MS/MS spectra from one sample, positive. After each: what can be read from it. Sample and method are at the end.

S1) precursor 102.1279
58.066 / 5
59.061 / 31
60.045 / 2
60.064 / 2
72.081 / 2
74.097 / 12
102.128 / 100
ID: Neutral losses: C2H4 to 74.097. Fragments: 74.097 C4H12N+, 72.081 C4H10N+, 58.066 C3H8N+. Composition C6H16N+; not identified further. It comes off at 8.3 min.

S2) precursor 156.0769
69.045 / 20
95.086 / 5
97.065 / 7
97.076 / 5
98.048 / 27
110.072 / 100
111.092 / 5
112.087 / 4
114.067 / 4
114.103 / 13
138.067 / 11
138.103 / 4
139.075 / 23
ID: Neutral losses: H2O to 138.067, CH2O2 to 110.072. Assigned ions: 110.072 C5H8N3+, 69.045 C3H5N2+. [M+H]+ of C6H9N3O2, probably histidine, NC(Cc1c[nH]cn1)C(=O)O. (p = 0.78). It comes off at 8.4 min.
Ranked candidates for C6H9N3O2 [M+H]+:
  histidine, NC(Cc1c[nH]cn1)C(=O)O (78%)
  something else (22%)

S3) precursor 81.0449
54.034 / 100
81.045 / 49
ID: Neutral losses: HCN to 54.034. Tentative composition C4H5N2+. Possibly formed in the source. (p = 0.72). It comes off at 8.3 min.

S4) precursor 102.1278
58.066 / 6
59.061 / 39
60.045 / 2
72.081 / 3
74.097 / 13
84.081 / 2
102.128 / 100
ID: Neutral losses: C2H4 to 74.097. Composition C6H16N+; not identified further. It comes off at 8.4 min.

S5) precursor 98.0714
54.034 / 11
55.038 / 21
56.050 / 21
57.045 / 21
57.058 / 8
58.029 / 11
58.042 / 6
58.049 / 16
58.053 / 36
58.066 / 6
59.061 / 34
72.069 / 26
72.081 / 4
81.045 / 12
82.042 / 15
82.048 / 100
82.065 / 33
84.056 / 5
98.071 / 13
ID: Neutral losses: NH3 to 81.045. Composition C4H8N3+; not identified further. Some main peaks are unassigned, so the spectrum may be mixed. It comes off at 8.3 min.

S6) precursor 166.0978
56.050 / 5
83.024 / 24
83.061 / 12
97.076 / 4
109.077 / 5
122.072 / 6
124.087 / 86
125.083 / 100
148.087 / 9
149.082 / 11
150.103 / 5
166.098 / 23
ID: Neutral losses: C2H2O to 124.087. Likely formula C8H11N3O ([M+H]+, ion C8H12N3O+). (p = 0.87). It comes off at 8.3 min.
Ranked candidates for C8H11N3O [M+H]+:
  N-(2,5-dimethylpyrimidin-4-yl)acetamide, CC(=O)Nc1nc(C)ncc1C (in silico) (9%)
  CC(=O)Nc1cnc(C)nc1C (in silico) (4%)
  CC(=O)Nc1nc(C)cnc1C (in silico) (4%)
  something else (83%)

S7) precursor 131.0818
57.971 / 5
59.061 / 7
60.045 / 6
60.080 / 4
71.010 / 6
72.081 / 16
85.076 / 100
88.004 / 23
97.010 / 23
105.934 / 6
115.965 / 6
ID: Neutral losses: CH2O2 to 85.076. Likely formula C5H10N2O2 ([M+H]+, ion C5H11N2O2+). Likely class: Carboxylic acids and derivatives. (p = 0.83). It comes off at 8.4 min.
Ranked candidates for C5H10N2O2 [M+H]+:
  O=C(O)C1CCCNN1 (20%)
  1-amino-l-proline, NN1CCCC1C(=O)O (6%)
  piperazine-2-carboxylic acid, O=C(O)C1CNCCN1 (5%)
  something else (69%)

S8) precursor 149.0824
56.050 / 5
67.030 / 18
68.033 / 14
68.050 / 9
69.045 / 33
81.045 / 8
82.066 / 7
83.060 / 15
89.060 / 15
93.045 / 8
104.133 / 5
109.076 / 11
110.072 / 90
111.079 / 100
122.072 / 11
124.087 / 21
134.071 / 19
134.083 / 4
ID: Neutral losses: HCN to 122.072. Fragments: 110.072 C5H8N3+, 83.060 C4H7N2+, 69.045 C3H5N2+, 67.030 C3H3N2+. Tentative composition C7H9N4+. (p = 0.90). It comes off at 8.3 min.

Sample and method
Organism: Homo sapiens
Mass spectrometer: Q Exactive
Preparation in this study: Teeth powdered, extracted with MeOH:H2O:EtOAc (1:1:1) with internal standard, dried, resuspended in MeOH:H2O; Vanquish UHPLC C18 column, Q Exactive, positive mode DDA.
Treatment: no bleaching (control)
Method: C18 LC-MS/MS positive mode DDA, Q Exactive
Material: tooth crown (enamel and dentin)
Project: phase 3 300 human teeth samples
